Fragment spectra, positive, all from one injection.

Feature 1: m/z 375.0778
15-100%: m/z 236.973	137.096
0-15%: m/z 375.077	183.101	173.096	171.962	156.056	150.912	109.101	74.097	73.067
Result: Tentative formulas, best first: C18H17Cl2N4O+ 0.24. By mass alone: 137.096 C9H13O+, 109.101 C8H13+, 74.097 C4H12N+. Elutes at 588 s.

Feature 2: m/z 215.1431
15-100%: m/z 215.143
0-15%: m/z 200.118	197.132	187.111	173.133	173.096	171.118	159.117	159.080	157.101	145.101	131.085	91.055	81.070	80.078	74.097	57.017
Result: Ion formula C15H19O+; adduct and structure open. Elutes at 592 s.
Assigned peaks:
81.070: C6H9+ loss of C9H10O
91.055: C7H7+ loss of C8H12O
131.085: C10H11+ loss of C5H8O
145.101: C11H13+ loss of C4H6O
157.101: C12H13+ loss of C3H6O
159.080: C11H11O+ loss of C4H8
159.117: C12H15+ loss of C3H4O
171.118: C13H15+ loss of C2H4O
173.096: C12H13O+ loss of C3H6
173.133: C13H17+ loss of C2H2O
215.143: C15H19O+ (precursor)

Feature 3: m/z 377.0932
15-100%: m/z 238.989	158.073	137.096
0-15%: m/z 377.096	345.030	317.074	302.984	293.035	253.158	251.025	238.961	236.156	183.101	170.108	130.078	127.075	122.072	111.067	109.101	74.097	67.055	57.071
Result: Tentative formulas, best first: C18H19Cl2N4O+ 0.45. By mass alone: 137.096 C9H13O+, 109.101 C8H13+. Elutes at 598 s.

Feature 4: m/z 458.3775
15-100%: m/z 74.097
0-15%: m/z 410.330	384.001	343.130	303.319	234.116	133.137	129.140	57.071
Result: Tentative formulas, best first: C33H48N+ 0.25. By mass alone: 74.097 C4H12N+. Elutes at 592 s.

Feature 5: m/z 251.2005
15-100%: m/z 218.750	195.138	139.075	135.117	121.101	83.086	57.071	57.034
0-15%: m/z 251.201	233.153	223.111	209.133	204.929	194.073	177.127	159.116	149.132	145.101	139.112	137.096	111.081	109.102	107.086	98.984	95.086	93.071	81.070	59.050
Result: Ion C16H27O2+, likely [M+H]+ of C16H26O2; structure open. Elutes at 588 s.
Assigned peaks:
57.034: C3H5O+ loss of C13H22O
57.071: C4H9+ loss of C12H18O2
59.050: C3H7O+ loss of C13H20O
81.070: C6H9+ loss of C10H18O2
83.086: C6H11+ loss of C10H16O2
93.071: C7H9+ loss of C9H18O2
95.086: C7H11+ loss of C9H16O2
107.086: C8H11+ loss of C8H16O2
109.102: C8H13+ loss of C8H14O2
111.081: C7H11O+ loss of C9H16O
121.101: C9H13+ loss of C7H14O2
135.117: C10H15+ loss of C6H12O2
137.096: C9H13O+ loss of C7H14O
139.075: C8H11O2+ loss of C8H16
139.112: C9H15O+ loss of C7H12O
149.132: C11H17+ loss of C5H10O2
177.127: C12H17O+ loss of C4H10O
195.138: C12H19O2+ loss of C4H8
251.201: C16H27O2+ (precursor)

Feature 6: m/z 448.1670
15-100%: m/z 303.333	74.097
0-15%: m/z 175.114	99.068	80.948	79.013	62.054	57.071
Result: Tentative formulas, best first: C25H23FN3O4+ 0.14. By mass alone: 74.097 C4H12N+. Elutes at 585 s.

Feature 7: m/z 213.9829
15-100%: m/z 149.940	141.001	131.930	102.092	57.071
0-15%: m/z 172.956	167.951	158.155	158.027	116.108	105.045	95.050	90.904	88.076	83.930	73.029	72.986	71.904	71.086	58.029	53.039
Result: Likely inorganic or metal-containing ion. A better scan would help confirm this. Elutes at 594 s.

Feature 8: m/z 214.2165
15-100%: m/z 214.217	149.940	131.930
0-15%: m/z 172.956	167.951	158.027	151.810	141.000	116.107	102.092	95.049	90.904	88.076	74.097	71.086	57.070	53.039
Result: Ion formula C13H28NO+; adduct and structure open. Elutes at 596 s.

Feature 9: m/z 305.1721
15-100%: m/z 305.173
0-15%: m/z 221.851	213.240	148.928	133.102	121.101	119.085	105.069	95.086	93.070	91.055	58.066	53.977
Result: Ion C16H26NaO4+, likely [M+Na]+ of C16H26O4; structure open. This ion alone may not settle the call. Elutes at 584 s.
Assigned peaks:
91.055: C7H7+
93.070: C7H9+
95.086: C7H11+
105.069: C8H9+
119.085: C9H11+ loss of C7H15NaO4
121.101: C9H13+ loss of C7H13NaO4
133.102: C10H13+ loss of C6H13NaO4
305.173: C16H26NaO4+ (precursor)

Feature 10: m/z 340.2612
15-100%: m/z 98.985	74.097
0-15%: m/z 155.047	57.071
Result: Tentative formulas, best first: C21H35NNaO+ 0.09. By mass alone: 74.097 C4H12N+. Elutes at 588 s.

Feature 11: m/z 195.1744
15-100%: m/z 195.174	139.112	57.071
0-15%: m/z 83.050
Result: Ion C13H23O+, likely [M+H]+ of C13H22O; structure open. Elutes at 589 s.
Assigned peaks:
57.071: C4H9+ loss of C9H14O
139.112: C9H15O+ loss of C4H8
195.174: C13H23O+ (precursor)

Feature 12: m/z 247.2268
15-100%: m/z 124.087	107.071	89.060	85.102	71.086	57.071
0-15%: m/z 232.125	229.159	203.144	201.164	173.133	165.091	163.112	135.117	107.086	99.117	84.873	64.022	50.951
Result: Ion formula C14H31O3+; adduct and structure open. Likely class: Organooxygen compounds. Elutes at 597 s.
Assigned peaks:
57.071: C4H9+ loss of C10H22O3
71.086: C5H11+ loss of C9H20O3
85.102: C6H13+ loss of C8H18O3
99.117: C7H15+ loss of C7H16O3
107.071: C4H11O3+ loss of C10H20
107.086: C8H11+ loss of C6H20O3
135.117: C10H15+ loss of C4H16O3

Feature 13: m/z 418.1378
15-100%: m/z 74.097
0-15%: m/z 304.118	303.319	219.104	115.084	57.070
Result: By mass alone: 74.097 C4H12N+, 57.070 C4H9+. Elutes at 586 s.

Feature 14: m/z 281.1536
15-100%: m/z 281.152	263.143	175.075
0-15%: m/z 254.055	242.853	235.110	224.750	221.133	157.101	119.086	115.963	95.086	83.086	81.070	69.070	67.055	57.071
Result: Ion C19H21O2+, likely [M+H]+ of C19H20O2; structure open. Elutes at 597 s.
Assigned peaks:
57.071: C4H9+
67.055: C5H7+
81.070: C6H9+
95.086: C7H11+ loss of C12H10O2
119.086: C9H11+ loss of C10H10O2
175.075: C11H11O2+ loss of C8H10
221.133: C17H17+ loss of C2H4O2
263.143: C19H19O+ loss of H2O
281.152: C19H21O2+ (precursor)

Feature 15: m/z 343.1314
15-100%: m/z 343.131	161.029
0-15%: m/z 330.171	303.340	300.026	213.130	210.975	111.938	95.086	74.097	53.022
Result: By mass alone: 95.086 C7H11+, 74.097 C4H12N+. Elutes at 592 s.

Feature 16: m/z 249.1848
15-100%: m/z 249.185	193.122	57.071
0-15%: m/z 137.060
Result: [M+H]+ of C16H24O2, probably 3',5'-Bis(tert-butyl)-4'-hydroxyacetophenone, CC(=O)c1cc(C(C)(C)C)c(O)c(C(C)(C)C)c1. Elutes at 599 s.
Possible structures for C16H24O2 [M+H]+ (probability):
3',5'-Bis(tert-butyl)-4'-hydroxyacetophenone, CC(=O)c1cc(C(C)(C)C)c(O)c(C(C)(C)C)c1, p=76%
1-(3,5-ditert-butyl-2-hydroxyphenyl)ethanone, CC(=O)c1cc(C(C)(C)C)cc(C(C)(C)C)c1O, p=3%
7-tert-butyl-2,2,8-trimethyl-3,4-dihydrochromen-6-ol, Cc1c2c(cc(O)c1C(C)(C)C)CCC(C)(C)O2, p=3%
other, p=18%
Assigned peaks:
57.071: C4H9+ (piece *C(C)(C)C)
137.060: C8H9O2+ loss of C8H16
193.122: C12H17O2+ (piece *c1cc(C(C)=O)cc(C(C)(C)C)c1O)
249.185: C16H25O2+ (precursor)

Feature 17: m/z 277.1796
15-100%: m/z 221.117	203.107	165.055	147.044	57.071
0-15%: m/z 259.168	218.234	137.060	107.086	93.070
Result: [M+H]+ of C17H24O3, probably 3,5-Di-tert-butyl-4-hydroxycinnamic acid, (E)-, CC(C)(C)c1cc(C=CC(=O)O)cc(C(C)(C)C)c1O. Likely class: Cinnamic acids and derivatives. Elutes at 582 s.
Possible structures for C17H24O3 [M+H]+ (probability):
3,5-Di-tert-butyl-4-hydroxycinnamic acid, (E)-, CC(C)(C)c1cc(C=CC(=O)O)cc(C(C)(C)C)c1O, p=71%
6,8-ditert-butyl-2-hydroxy-2,3-dihydrochromen-4-one, CC(C)(C)c1cc2c(c(C(C)(C)C)c1)OC(O)CC2=O, p=4%
other, p=25%
Assigned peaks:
57.071: C4H9+ (piece *C(C)(C)C)
147.044: C9H7O2+ coumaroyl acylium
165.055: C9H9O3+ loss of C8H16
203.107: C13H15O2+ loss of C4H10O
221.117: C13H17O3+ (piece *c1cc(C=CC(=O)O)cc(C(C)(C)C)c1O)

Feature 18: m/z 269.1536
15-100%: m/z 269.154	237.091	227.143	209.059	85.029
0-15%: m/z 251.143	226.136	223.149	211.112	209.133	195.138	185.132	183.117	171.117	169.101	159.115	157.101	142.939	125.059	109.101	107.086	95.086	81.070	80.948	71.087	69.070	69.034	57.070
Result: Ion formula probably C18H21O2+. Elutes at 593 s.

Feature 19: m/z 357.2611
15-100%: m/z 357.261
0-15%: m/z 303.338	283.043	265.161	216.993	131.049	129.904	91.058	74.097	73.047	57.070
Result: Ion formula C18H38NaO5+; adduct and structure open. This ion alone may not settle the call. Elutes at 594 s.

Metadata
Source given for the study: environmental samples
Instrument: Q Exactive
Sample metadata: material: seawater dissolved organic matter (PPL extract); setting: CTD cast seawater; method: LC-MS/MS positive mode, Q Exactive
Study: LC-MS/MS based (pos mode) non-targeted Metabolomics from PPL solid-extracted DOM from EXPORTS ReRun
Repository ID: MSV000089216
